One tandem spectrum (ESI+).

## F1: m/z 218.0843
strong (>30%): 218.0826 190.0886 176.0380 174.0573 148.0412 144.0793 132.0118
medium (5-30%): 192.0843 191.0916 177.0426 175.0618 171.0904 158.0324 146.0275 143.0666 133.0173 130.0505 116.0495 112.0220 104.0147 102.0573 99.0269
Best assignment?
C9H16NO3S+; most likely C9H15NO3S as [M+H]+. No structure assigned. Confidence 0.80. Eluted at 2.2 min.
Possible structures for C9H15NO3S [M+H]+ (probability): CC1(C)SC(C)(C)N(C=O)C1C(=O)O 0.15; something else 0.85
Fragment ions: m/z 218.0826 C9H16NO3S+ precursor; m/z 190.0886 C8H16NO2S+ loss of CO; m/z 176.0380 C6H10NO3S+ loss of C3H6; m/z 174.0573 C7H12NO2S+ loss of C2H4O; m/z 146.0275 C5H8NO2S+ loss of C4H8O; m/z 132.0118 C4H6NO2S+ loss of C5H10O; m/z 130.0505 C5H8NO3+ loss of C4H8S; m/z 116.0495 C8H6N+ loss of CH10O3S; m/z 112.0220 C5H6NS+ loss of C4H10O3; m/z 99.0269 C5H7S+ loss of C4H9NO3

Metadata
Organisms in the study include: Homo sapiens, Rattus norvegicus
Acquired on: maXis
Preparation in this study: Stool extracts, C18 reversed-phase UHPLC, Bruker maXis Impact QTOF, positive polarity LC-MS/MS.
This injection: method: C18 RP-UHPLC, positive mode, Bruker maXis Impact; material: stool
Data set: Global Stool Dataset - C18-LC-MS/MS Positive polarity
